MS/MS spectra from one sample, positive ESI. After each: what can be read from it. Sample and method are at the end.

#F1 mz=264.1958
120.044|1% "C7H6NO+"
132.081|1% "C9H10N+"
144.081|1% "C10H10N+"
150.128|1% "C10H16N+"
164.107|1% "C10H14NO+"
164.143|1% "C11H18N+"
176.107|1% "C11H14NO+"
190.086|1%
204.102|1%
218.154|1% "C14H20NO+"
218.191|2% "C15H24N+"
241.102|1%
246.112|1%
246.149|14%
246.185|13% "C16H24NO+"
264.196|100% "precursor"
Annotation: Ion C16H26NO2+, likely [M+H]+ of C16H25NO2; structure open. RT 7.6 min.
Possible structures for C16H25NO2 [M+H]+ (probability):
- CC1CC2CC3OC24C(O)CCN2CCCC3C24C1 0.04
- CC1CCC2(O)N3CCCC4C(=O)CC1C42CCC3 0.04
- Fawcettimine, CC1CC2CC(=O)C3CCCN4CCCC23C4(O)C1 0.04
- Lycodoline, CC1CC2CC(=O)C3CCCN4CCCC2(O)C34C1 0.03
- other 0.85

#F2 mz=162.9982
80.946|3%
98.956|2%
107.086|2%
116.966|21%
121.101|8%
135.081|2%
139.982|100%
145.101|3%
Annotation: Likely inorganic or metal-containing ion. RT 7.6 min.

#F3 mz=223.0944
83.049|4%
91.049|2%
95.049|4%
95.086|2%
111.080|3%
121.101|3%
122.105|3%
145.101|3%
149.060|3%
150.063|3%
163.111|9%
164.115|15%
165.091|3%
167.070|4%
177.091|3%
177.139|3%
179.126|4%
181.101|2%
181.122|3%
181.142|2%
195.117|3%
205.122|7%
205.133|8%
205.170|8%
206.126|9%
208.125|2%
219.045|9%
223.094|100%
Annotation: Fragments with one fitting formula: 121.101 C9H13+, 111.080 C7H11O+, 95.086 C7H11+, 95.049 C6H7O+, 83.049 C5H7O+. No formula scored well. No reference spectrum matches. RT 7.6 min.

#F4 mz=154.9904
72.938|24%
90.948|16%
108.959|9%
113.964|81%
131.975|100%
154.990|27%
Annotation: Likely inorganic or metal-containing ion. RT 7.7 min.

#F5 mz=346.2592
60.045|100% "C2H6NO+"
99.081|4% "C6H11O+"
122.060|11% "C7H8NO+"
125.096|3%
139.112|7% "C9H15O+"
142.123|10% "C8H16NO+"
160.133|25% "C8H18NO2+"
173.117|25% "C9H17O3+"
189.113|4%
193.123|3%
196.133|12%
211.133|19%
214.144|9% "C11H20NO3+"
224.740|3%
232.154|11% "C11H22NO4+"
293.211|6% "C18H29O3+"
303.333|5%
310.238|2%
310.328|2%
311.222|4%
322.021|2%
328.228|4%
339.727|2%
346.259|55% "precursor"
Annotation: Ion formula probably C18H36NO5+. A better scan would help confirm this. RT 7.8 min.

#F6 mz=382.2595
59.034|1%
73.886|1%
139.069|1%
166.050|2% "C8H8NO3+"
170.825|1%
217.123|1%
221.128|1%
223.809|1%
229.234|1%
259.133|1%
262.217|1%
290.211|27% "C18H28NO2+"
303.333|2%
308.222|21% "C18H30NO3+"
359.027|1%
364.249|9% "C21H34NO4+"
382.259|100% "precursor"
Annotation: Ion C21H36NO5+, likely [M+H]+ of C21H35NO5; structure open. RT 7.8 min.

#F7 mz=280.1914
86.957|1%
103.915|1%
121.046|1%
136.076|1% "C8H10NO+"
164.071|1% "C9H10NO2+"
166.122|1% "C10H16NO+"
178.159|1% "C12H20N+"
180.138|1% "C11H18NO+"
182.117|1% "C10H16NO2+"
211.836|1%
220.133|1% "C13H18NO2+"
220.170|1% "C14H22NO+"
221.201|1%
222.146|1%
234.149|1% "C14H20NO2+"
234.185|2% "C15H24NO+"
244.133|1%
247.957|1%
248.128|2%
248.165|14% "C15H22NO2+"
257.096|1%
262.144|2%
262.180|8% "C16H24NO2+"
263.212|5%
280.191|100% "precursor"
Annotation: Ion C16H26NO3+, likely [M+H]+ of C16H25NO3; structure open. RT 7.8 min.

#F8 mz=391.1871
69.034|3%
81.034|5% "C5H5O+"
99.045|4%
241.134|5% "C15H17N2O+"
242.105|16% "C14H14N2O2+•"
257.128|100% "C15H17N2O2+"
373.176|35% "C20H25N2O5+"
391.186|91% "precursor"
Annotation: Ion C20H27N2O6+, likely [M+H]+ of C20H26N2O6; structure open. RT 7.9 min.

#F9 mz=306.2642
55.063|1%
56.050|2% "C3H6N+"
69.070|5% "C5H9+"
74.061|3% "C3H8NO+"
83.086|2% "C6H11+"
97.102|3% "C7H13+"
118.087|2% "C5H12NO2+"
122.082|14% "C4H12NO3+"
180.138|2%
211.203|1%
222.185|13% "C14H24NO+"
246.186|2%
258.243|22% "C15H32NO2+"
260.201|4%
262.179|1%
274.107|2%
274.144|4%
274.180|4%
288.160|6%
288.196|26%
288.232|2%
288.253|3% "C16H34NO3+"
303.328|3%
303.346|2%
306.266|100% "precursor"
Annotation: Ion formula probably C16H36NO4+. RT 8.1 min.
Possible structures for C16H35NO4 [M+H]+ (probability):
- 2-hydroxy-N,N-bis(2-hydroxyethyl)dodecan-1-amine oxide, CCCCCCCCCCC(O)C[N+]([O-])(CCO)CCO 0.20
- other 0.80

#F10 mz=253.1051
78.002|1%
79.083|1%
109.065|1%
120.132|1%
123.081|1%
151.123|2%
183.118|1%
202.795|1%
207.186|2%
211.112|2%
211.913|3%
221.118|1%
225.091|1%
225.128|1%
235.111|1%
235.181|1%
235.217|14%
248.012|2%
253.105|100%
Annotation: Fragments with one fitting formula: 123.081 C8H11O+, 109.065 C7H9O+. No formula scored well. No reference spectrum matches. RT 8.1 min.

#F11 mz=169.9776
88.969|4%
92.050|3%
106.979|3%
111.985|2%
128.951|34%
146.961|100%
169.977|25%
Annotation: Likely inorganic or metal-containing ion. RT 8.1 min.

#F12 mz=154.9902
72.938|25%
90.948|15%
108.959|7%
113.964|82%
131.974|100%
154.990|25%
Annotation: Likely inorganic or metal-containing ion. RT 8.3 min.

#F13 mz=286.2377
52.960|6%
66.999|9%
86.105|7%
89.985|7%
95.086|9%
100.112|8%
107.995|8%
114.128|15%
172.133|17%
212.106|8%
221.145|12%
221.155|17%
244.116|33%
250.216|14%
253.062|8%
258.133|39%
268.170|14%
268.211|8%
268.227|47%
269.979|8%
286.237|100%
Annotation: Composition C16H32NO3+; not identified further. RT 8.3 min.

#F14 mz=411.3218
51.922|3%
57.034|3% "C3H5O+"
58.066|3% "C3H8N+"
66.072|3%
84.081|3% "C5H10N+"
97.102|4% "C7H13+"
125.096|5% "C8H13O+"
125.107|6% "C7H13N2+"
141.991|3%
156.138|6% "C9H18NO+"
166.159|4% "C11H20N+"
170.154|8% "C10H20NO+"
184.170|12% "C11H22NO+"
189.112|6% "C9H17O4+"
193.122|7% "C12H17O2+"
200.165|7% "C11H22NO2+"
211.133|27% "C12H19O3+"
220.974|3%
225.196|10% "C13H25N2O+"
226.204|3%
242.175|11% "C13H24NO3+"
268.191|8% "C15H26NO3+"
303.339|7%
342.264|6% "C19H36NO4+"
354.264|5% "C20H36NO4+"
382.271|3%
393.274|4%
411.321|100% "precursor"
Annotation: Ion formula probably C23H43N2O4+. RT 8.3 min.

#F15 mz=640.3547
91.039|2%
136.062|100% "C5H6N5+"
155.107|2%
303.333|2%
325.238|3%
386.255|3%
478.302|77%
640.356|28% "precursor"
Annotation: Ion formula probably C30H50N5O10+. RT 8.3 min.

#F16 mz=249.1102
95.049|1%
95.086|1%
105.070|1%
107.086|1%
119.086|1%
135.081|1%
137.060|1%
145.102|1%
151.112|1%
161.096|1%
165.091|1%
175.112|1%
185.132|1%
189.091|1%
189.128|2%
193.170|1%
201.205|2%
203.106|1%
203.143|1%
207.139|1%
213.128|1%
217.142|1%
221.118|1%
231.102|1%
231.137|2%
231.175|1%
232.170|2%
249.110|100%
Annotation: Ion formula probably C12H18NaO4+. The call may need more than this one scan. RT 8.4 min.

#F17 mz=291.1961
81.071|6% "C6H9+"
93.070|5% "C7H9+"
95.050|3% "C6H7O+"
95.086|4% "C7H11+"
107.086|4% "C8H11+"
109.065|3% "C7H9O+"
117.070|3% "C9H9+"
119.086|6% "C9H11+"
123.081|3% "C8H11O+"
131.086|5% "C10H11+"
135.081|6% "C9H11O+"
145.101|4% "C11H13+"
147.081|5% "C10H11O+"
149.096|11% "C10H13O+"
151.075|4% "C9H11O2+"
159.117|4% "C12H15+"
161.096|5% "C11H13O+"
163.112|5% "C11H15O+"
171.117|3% "C13H15+"
175.112|5% "C12H15O+"
189.128|3% "C13H17O+"
207.138|4% "C13H19O2+"
221.228|6%
245.190|4% "C17H25O+"
255.174|4% "C18H23O+"
273.147|3%
273.185|19% "C18H25O2+"
291.195|100% "precursor"
Annotation: Ion formula probably C18H27O3+. A better scan would help confirm this. RT 8.5 min.

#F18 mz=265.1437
81.070|1% "C6H9+"
95.086|2% "C7H11+"
109.065|1% "C7H9O+"
126.138|1%
128.062|1% "C10H8+•"
129.025|1%
149.060|1% "C9H9O2+"
152.979|1%
163.075|1% "C10H11O2+"
163.112|1% "C11H15O+"
181.086|7% "C10H13O3+"
187.112|2% "C13H15O+"
191.070|2% "C11H11O3+"
205.087|1% "C12H13O3+"
205.123|2% "C13H17O2+"
207.102|2% "C12H15O3+"
209.081|1% "C11H13O4+"
219.138|2% "C14H19O2+"
219.185|1%
221.164|1%
223.134|2% "C13H19O3+"
233.137|2%
247.133|5% "C15H19O3+"
247.169|1%
247.217|2%
265.143|100% "precursor"
Annotation: Ion C15H21O4+, likely [M+H]+ of C15H20O4; structure open. RT 8.6 min.
Possible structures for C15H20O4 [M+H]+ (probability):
- Hulupinic acid, CC(C)=CCC1(CC=C(C)C)C(=O)C(O)=C(O)C1=O 0.46
- CC(C)=CCC1=C(O)C(=O)C(C(=O)CC(C)C)=C1O 0.04
- other 0.50

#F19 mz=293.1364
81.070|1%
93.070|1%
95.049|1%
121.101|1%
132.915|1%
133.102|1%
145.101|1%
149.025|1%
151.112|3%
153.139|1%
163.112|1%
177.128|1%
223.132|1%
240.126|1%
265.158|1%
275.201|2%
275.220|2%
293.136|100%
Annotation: Fragments with one fitting formula: 163.112 C11H15O+, 153.139 C9H17N2+, 151.112 C10H15O+, 145.101 C11H13+, 133.102 C10H13+, 121.101 C9H13+, 95.049 C6H7O+, 93.070 C7H9+, 81.070 C6H9+. No formula scored well. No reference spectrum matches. RT 8.6 min.

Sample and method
Listed for the study as a whole: Synechococcus, environmental samples
Instrument: Orbitrap QExactive HF
Preparation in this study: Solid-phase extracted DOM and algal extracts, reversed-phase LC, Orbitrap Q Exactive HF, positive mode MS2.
Material: algal extract
Project: DOM Interlab-LCMS 2021 - lab15
Tags: DOM, Interlab Study
